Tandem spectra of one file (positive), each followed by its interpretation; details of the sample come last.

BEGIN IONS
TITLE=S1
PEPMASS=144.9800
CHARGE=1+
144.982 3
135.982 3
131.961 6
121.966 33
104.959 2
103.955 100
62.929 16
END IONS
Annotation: Likely inorganic or metal-containing ion. Elutes at 745 s.

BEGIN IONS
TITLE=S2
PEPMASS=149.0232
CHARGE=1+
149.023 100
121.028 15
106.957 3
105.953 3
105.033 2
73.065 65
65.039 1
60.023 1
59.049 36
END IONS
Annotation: Ion formula C8H5O3+; adduct and structure open. Elutes at 746 s.

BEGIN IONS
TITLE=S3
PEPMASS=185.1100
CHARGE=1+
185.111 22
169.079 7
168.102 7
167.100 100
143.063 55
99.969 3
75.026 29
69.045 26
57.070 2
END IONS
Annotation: Mass differences fit H2O to 167.100, C3H6 to 143.063. By mass alone: 69.045 C3H5N2+. Elutes at 750 s.

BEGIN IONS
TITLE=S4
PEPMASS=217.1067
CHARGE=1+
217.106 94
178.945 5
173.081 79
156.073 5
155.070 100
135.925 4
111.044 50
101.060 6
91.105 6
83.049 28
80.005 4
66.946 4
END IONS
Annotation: Ion formula C10H17O5+; adduct and structure open. A better scan would help confirm this. Elutes at 750 s.
Peak formulas, by exact mass: 217.106 precursor; 173.081 C8H13O4+ (loss of C2H4O); 155.070 C8H11O3+ (loss of C2H6O2); 111.044 C6H7O2+ (loss of C4H10O3); 101.060 C5H9O2+ (loss of C5H8O3); 83.049 C5H7O+ (loss of C5H10O4)

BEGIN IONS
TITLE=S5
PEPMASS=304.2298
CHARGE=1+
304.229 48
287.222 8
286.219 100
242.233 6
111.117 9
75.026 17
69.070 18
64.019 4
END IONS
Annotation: Mass differences fit H2O to 286.219. Ranked ion formulas (unconfirmed): C19H30NO2+ 0.65; C16H34NO2S+ 0.15. Top candidate: [M+H]+ of C19H29NO2. Assuming C19H30NO2+: fragments: 286.219 C19H28NO+, 111.117 C8H15+, 69.070 C5H9+. Elutes at 752 s.

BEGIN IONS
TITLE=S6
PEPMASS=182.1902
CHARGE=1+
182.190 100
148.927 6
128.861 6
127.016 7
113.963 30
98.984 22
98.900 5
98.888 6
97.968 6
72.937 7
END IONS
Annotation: Tentative composition C12H24N+. Elutes at 753 s.

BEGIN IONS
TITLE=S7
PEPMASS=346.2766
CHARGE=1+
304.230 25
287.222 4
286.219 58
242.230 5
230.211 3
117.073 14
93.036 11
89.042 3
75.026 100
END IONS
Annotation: Mass differences fit C3H6 to 304.230. Ranked ion formulas (unconfirmed): C19H40NO2S+ 0.23. Elutes at 753 s.

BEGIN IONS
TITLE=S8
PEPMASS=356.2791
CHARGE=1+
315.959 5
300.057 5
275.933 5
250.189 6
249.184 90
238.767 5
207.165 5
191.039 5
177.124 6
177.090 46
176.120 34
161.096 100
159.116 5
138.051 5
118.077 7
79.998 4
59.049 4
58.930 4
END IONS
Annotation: [M+NH4]+ of C20H34O4; best candidate, uncertain: 1,4-bis(2-tert-butylperoxypropan-2-yl)benzene, CC(C)(C)OOC(C)(C)c1ccc(C(C)(C)OOC(C)(C)C)cc1. Elutes at 758 s.
Structure candidates for C20H34O4 [M+NH4]+, most likely first: 1,4-bis(2-tert-butylperoxypropan-2-yl)benzene, CC(C)(C)OOC(C)(C)c1ccc(C(C)(C)OOC(C)(C)C)cc1, p=0.55; not listed, p=0.45
Peak formulas, by exact mass: 177.090 C11H13O2+ (loss of C9H25NO2); 161.096 C11H13O+ (loss of C9H25NO3); 159.116 C12H15+ (loss of C8H23NO4); 59.049 C3H7O+

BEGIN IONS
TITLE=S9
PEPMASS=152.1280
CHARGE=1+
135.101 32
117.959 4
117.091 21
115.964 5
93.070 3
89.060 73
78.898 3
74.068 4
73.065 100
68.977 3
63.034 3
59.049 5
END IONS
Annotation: Likely 2-(2-Ethoxyethoxy)ethanol, CCOCCOCCO (C6H14O3, [M+NH4]+). Class: Organooxygen compounds. Elutes at 758 s.
Structure candidates for C6H14O3 [M+NH4]+, most likely first: 2-(2-Ethoxyethoxy)ethanol, CCOCCOCCO, p=0.80; not listed, p=0.20
Peak formulas, by exact mass: 135.101 C6H15O3+ (loss of NH3); 117.091 C6H13O2+ (loss of H2O + NH3); 89.060 C4H9O2+ (loss of C2H9NO); 73.065 C4H9O+ (piece *CCOCC); 59.049 C3H7O+ (loss of C3H11NO2)

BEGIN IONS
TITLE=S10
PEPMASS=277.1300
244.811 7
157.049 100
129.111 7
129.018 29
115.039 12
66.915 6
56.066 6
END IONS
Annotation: Tentatively Triethyl citrate, CCOC(=O)CC(O)(CC(=O)OCC)C(=O)OCC or a related isomer (C12H20O7, [M+H]+). A better scan would help confirm this. Elutes at 759 s.
Structure candidates for C12H20O7 [M+H]+, most likely first: Triethyl citrate, CCOC(=O)CC(O)(CC(=O)OCC)C(=O)OCC, p=0.48; diethyl 3-hydroxy-3-(2-methoxyacetyl)pentanedioate, CCOC(=O)CC(O)(CC(=O)OCC)C(=O)COC, p=0.03; not listed, p=0.49
Peak formulas, by exact mass: 157.049 C7H9O4+ (loss of C5H12O3); 129.018 C5H5O4+ (loss of C7H16O3); 115.039 C5H7O3+ (loss of C7H14O4)

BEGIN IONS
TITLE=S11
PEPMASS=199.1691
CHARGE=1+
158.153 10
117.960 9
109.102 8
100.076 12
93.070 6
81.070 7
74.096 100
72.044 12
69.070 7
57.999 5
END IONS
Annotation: Likely formula C12H22O2 ([M+H]+, ion C12H23O2+). Much of the strong signal is not assigned to this ion. Elutes at 760 s.

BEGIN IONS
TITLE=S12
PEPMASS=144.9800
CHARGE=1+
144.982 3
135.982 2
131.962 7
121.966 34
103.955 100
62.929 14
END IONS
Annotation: Likely inorganic or metal-containing ion. Elutes at 767 s.

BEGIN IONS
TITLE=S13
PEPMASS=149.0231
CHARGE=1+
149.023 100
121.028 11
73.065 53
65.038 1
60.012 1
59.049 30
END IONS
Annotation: Ion formula C8H5O3+; adduct and structure open. May be an in-source fragment. Elutes at 768 s.

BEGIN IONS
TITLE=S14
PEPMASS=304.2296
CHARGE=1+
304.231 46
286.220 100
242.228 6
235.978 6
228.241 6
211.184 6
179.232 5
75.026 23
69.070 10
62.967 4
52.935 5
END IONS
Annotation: Mass differences fit H2O to 286.220. By mass alone: 69.070 C5H9+. Ranked ion formulas (unconfirmed): C16H34NO2S+ 0.13. Elutes at 773 s.

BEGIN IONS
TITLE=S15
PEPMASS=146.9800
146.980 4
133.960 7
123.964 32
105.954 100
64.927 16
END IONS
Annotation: Likely inorganic or metal-containing ion. Elutes at 779 s.

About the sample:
Listed for the study as a whole: Bacteria, Fungi
Acquired on: Q Exactive Plus
Sample: method: reverse phase LC-MS/MS, Q Exactive Plus; material: surface swab extract (ethanol) of wetted wood coupon; extract: ethanol swab extract
Project: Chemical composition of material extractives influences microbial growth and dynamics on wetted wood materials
Tags: metabolomics, built environment, wood
Repository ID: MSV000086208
